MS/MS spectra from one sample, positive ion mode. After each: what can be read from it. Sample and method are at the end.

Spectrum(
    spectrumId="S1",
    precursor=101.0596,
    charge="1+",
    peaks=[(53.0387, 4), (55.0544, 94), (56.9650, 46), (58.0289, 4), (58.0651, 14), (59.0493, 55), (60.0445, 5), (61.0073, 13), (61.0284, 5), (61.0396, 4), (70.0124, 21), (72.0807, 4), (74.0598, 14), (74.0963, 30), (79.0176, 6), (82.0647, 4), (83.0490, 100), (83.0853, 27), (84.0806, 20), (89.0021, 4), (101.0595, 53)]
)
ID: Losses from the precursor: H2O to 83.0490, C2H2O to 59.0493, CH2O2 to 55.0544. Small ions: 83.0490 C5H7O+, 59.0493 C3H7O+, 55.0544 C4H7+. Eluted at 2.5 min.

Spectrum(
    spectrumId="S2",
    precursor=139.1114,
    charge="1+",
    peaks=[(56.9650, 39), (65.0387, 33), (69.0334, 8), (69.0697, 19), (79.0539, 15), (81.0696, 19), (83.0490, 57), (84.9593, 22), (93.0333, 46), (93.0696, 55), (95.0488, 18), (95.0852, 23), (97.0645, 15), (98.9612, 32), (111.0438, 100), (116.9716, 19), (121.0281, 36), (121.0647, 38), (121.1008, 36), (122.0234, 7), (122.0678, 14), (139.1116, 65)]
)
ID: Ion formula C9H15O+; adduct and structure open. Eluted at 2.5 min.

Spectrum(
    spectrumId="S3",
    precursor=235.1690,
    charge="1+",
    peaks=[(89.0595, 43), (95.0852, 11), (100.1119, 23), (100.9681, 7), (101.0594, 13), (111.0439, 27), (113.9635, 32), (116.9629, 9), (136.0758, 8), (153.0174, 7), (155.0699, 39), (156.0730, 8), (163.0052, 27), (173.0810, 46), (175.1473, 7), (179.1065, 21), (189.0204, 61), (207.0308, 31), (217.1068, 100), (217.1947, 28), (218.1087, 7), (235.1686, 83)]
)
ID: Ion formula probably C15H23O2+. Some main peaks are unassigned, so the spectrum may be mixed. Eluted at 2.6 min.

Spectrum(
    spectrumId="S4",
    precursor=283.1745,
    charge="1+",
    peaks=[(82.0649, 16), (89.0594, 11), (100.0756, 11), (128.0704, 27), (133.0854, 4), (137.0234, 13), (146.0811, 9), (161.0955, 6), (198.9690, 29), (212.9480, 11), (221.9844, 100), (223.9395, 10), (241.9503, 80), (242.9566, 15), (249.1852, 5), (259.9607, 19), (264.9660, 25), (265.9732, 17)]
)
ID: Ion formula probably C12H27O7+. Some main peaks are unassigned, so the spectrum may be mixed. Eluted at 2.6 min.

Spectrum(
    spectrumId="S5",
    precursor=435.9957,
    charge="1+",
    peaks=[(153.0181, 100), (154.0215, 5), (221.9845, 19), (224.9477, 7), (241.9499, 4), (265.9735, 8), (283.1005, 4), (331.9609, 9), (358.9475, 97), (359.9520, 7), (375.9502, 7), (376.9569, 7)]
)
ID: Likely inorganic or metal-containing ion. Eluted at 2.6 min.

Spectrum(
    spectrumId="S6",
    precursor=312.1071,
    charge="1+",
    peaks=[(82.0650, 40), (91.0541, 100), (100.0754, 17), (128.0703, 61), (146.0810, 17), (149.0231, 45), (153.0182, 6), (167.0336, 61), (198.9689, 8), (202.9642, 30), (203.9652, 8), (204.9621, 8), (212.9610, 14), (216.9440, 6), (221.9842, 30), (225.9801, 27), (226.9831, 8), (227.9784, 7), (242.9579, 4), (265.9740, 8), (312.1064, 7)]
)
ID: Small ions: 146.0810 C6H12NO3+, 128.0703 C6H10NO2+, 100.0754 C5H10NO+, 91.0541 C7H7+, 82.0650 C5H8N+. Commonly read as 91.0541 (benzyl or tropylium), though other structures fit. Formula candidates: C14H18NO7+ (score 0.45, explains 55%). Eluted at 2.7 min.

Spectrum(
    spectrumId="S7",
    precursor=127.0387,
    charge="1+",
    peaks=[(67.0543, 24), (69.0698, 10), (71.0490, 9, "C4H7O+"), (79.0542, 10), (81.0334, 47, "C5H5O+"), (81.0698, 43), (83.0855, 13), (84.9594, 6), (85.0648, 10), (109.0283, 100, "C6H5O2+"), (109.0645, 11), (109.1010, 71), (110.0317, 7), (110.1045, 5), (127.0389, 60, "C6H7O3+ (precursor)")]
)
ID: Ion formula probably C6H7O3+. May be an in-source fragment. Eluted at 2.7 min.

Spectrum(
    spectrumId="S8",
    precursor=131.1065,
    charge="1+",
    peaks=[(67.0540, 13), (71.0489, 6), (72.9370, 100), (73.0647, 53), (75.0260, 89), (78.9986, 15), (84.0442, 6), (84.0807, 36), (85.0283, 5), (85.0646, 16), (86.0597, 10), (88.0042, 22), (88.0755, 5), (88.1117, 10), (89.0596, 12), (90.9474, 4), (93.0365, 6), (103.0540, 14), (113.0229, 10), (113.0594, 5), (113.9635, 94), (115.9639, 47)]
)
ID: Losses from the precursor: C3H6 to 89.0596, C2H6O to 85.0646. Small ions: 89.0596 C4H9O2+, 88.0755 C4H10NO+, 86.0597 C4H8NO+, 85.0646 C5H9O+, 84.0807 C5H10N+, 73.0647 C4H9O+, 71.0489 C4H7O+. Commonly read as 84.0807 (lysine or pipecolate immonium), though other structures fit. Eluted at 2.7 min.

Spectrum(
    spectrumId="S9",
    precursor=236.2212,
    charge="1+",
    peaks=[(55.0543, 10, "C4H7+"), (57.0699, 16, "C4H9+"), (89.0595, 100), (109.1004, 7, "C8H13+"), (115.9554, 7), (115.9639, 9), (121.8584, 6), (124.8940, 7), (145.1226, 10), (147.0442, 8), (160.9741, 15), (175.1474, 7), (177.1638, 9), (179.1070, 14), (189.0209, 11), (217.1957, 13), (218.1977, 7), (219.1953, 9, "C12H27O3+")]
)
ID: Ion formula probably C12H30NO3+. This ion alone may not settle the call. Eluted at 2.7 min.

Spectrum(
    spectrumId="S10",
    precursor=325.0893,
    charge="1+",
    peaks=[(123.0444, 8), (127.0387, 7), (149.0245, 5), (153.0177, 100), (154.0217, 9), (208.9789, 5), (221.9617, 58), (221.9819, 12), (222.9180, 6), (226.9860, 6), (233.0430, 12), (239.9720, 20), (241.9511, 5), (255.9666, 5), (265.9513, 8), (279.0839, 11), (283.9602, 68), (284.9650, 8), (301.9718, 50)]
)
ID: Losses from the precursor: CH2O2 to 279.0839. Small ions: 127.0387 C6H7O3+, 123.0444 C7H7O2+. Eluted at 2.7 min.

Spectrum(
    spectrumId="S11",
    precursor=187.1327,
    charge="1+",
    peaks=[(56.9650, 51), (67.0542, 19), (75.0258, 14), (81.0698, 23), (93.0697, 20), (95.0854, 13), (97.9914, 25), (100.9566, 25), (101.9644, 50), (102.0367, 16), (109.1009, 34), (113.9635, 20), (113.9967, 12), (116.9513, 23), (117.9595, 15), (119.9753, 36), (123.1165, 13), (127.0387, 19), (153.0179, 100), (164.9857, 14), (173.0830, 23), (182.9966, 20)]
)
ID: Likely formula C10H18O3 ([M+H]+, ion C10H19O3+). Some main peaks are unassigned, so the spectrum may be mixed. Eluted at 2.7 min.

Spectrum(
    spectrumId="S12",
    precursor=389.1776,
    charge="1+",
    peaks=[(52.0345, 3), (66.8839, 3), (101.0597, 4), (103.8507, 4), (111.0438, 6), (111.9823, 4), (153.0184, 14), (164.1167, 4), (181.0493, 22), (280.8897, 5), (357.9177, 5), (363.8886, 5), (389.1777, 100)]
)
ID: Small ions: 111.0438 C6H7O2+, 101.0597 C5H9O2+. Formula candidates: C16H30NaO9+ (score 0.39, explains 51%); C22H29O4S+ (score 0.27, explains 51%). Eluted at 2.7 min.

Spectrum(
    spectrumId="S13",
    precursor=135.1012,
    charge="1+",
    peaks=[(73.0647, 100, "C4H9O+ from *CCOCC"), (74.0681, 4), (89.0595, 23, "C4H9O2+")]
)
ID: [M+H]+ of C6H14O3, probably 2-(2-Ethoxyethoxy)ethanol, CCOCCOCCO. Class: Organooxygen compounds. Eluted at 2.7 min.
Chance of each structure for C6H14O3 [M+H]+: 2-(2-Ethoxyethoxy)ethanol, CCOCCOCCO 0.80; not listed 0.20

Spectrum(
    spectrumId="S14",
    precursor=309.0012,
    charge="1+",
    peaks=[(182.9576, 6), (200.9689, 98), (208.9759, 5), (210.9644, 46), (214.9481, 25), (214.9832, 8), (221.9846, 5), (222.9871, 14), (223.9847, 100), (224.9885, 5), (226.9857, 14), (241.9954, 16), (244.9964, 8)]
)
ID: Likely inorganic or metal-containing ion. Eluted at 2.7 min.

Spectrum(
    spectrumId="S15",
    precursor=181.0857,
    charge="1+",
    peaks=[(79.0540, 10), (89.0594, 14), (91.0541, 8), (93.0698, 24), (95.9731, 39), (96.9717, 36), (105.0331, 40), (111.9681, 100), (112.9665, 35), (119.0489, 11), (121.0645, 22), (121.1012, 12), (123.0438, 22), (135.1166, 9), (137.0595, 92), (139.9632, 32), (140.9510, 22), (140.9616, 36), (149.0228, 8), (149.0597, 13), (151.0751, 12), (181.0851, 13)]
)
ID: Likely formula C10H12O3 ([M+H]+, ion C10H13O3+). Eluted at 2.8 min.

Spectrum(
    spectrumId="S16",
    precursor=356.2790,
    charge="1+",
    peaks=[(118.0777, 18, "C9H10+•"), (153.0182, 10), (159.0804, 7, "C11H11O+"), (160.1246, 8), (161.0959, 100, "C11H13O+"), (175.1116, 7, "C12H15O+"), (176.1193, 36, "C12H16O+•"), (177.0910, 44, "C11H13O2+"), (224.9473, 8), (247.0237, 11), (249.1847, 89), (250.1889, 12)]
)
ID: [M+NH4]+ of C20H34O4; best candidate, uncertain: 1,4-bis(2-tert-butylperoxypropan-2-yl)benzene, CC(C)(C)OOC(C)(C)c1ccc(C(C)(C)OOC(C)(C)C)cc1. Eluted at 2.8 min.
Chance of each structure for C20H34O4 [M+NH4]+: 1,4-bis(2-tert-butylperoxypropan-2-yl)benzene, CC(C)(C)OOC(C)(C)c1ccc(C(C)(C)OOC(C)(C)C)cc1 0.56; not listed 0.44

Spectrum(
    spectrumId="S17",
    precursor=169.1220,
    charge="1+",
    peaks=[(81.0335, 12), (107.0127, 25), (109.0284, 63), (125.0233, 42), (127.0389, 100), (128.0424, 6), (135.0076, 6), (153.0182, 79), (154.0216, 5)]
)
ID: Ion formula C10H17O2+; adduct and structure open. Some main peaks are unassigned, so the spectrum may be mixed. Eluted at 2.8 min.

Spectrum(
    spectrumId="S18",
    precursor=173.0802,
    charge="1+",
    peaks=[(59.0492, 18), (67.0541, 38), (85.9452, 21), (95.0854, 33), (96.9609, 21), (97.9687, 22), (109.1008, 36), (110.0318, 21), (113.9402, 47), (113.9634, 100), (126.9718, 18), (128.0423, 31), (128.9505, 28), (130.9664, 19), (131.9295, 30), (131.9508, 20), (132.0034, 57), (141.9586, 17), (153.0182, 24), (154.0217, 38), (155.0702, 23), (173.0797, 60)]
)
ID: Ion formula probably C8H13O4+. May be an in-source fragment. Some main peaks are unassigned, so the spectrum may be mixed. Eluted at 2.8 min.

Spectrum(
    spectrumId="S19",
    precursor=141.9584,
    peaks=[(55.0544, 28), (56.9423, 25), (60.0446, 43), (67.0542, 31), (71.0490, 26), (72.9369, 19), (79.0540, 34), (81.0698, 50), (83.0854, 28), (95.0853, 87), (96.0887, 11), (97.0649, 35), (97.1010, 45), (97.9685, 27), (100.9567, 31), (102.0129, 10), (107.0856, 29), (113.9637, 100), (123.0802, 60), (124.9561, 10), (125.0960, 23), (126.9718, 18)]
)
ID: Likely iron adduct ion: FeC3H4NO2+. Eluted at 2.8 min.

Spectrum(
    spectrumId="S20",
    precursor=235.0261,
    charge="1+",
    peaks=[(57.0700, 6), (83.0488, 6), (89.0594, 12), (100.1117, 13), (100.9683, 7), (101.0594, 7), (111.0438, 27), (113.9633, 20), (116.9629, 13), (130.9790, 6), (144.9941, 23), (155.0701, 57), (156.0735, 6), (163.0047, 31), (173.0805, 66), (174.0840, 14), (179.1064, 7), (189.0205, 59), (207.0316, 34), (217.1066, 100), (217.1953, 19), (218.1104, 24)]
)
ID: Losses from the precursor: CO to 207.0316, CH2O2 to 189.0205, SO3 to 155.0701. Small ions: 155.0701 C8H11O3+, 111.0438 C6H7O2+, 101.0594 C5H9O2+, 89.0594 C4H9O2+, 83.0488 C5H7O+, 57.0700 C4H9+. Eluted at 2.9 min.

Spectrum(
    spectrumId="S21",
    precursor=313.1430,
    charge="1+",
    peaks=[(82.0650, 10), (91.0541, 100, "C7H7+"), (128.0705, 12), (149.0231, 49, "C8H5O3+"), (167.0336, 12, "C8H7O4+"), (221.9849, 5), (226.9859, 7), (244.9974, 5)]
)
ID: Tentatively Benzyl butyl phthalate, CCCCOC(=O)c1ccccc1C(=O)OCc1ccccc1 or a related isomer (C19H20O4, [M+H]+). Class: Benzene and substituted derivatives. Eluted at 2.9 min.
Chance of each structure for C19H20O4 [M+H]+: Benzyl butyl phthalate, CCCCOC(=O)c1ccccc1C(=O)OCc1ccccc1 0.43; not listed 0.57

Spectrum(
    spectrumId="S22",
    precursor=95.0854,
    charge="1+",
    peaks=[(50.9248, 4), (55.0545, 7, "C4H7+"), (56.9649, 9), (67.0543, 83, "C5H7+"), (68.0496, 5), (71.0292, 9), (72.9370, 6), (81.9004, 5), (84.0111, 6), (93.0698, 12), (95.0855, 100, "C7H11+ (precursor)")]
)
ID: Ion formula C7H11+; adduct and structure open. A better scan would help confirm this. Eluted at 2.9 min.

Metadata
Organisms in the study include: Aspergillaceae sp., Meruliaceae sp.
MS platform: Q Exactive Plus
Sample metadata: material: unwetted wood shavings; extract: 50/50 methanol/water
Dataset: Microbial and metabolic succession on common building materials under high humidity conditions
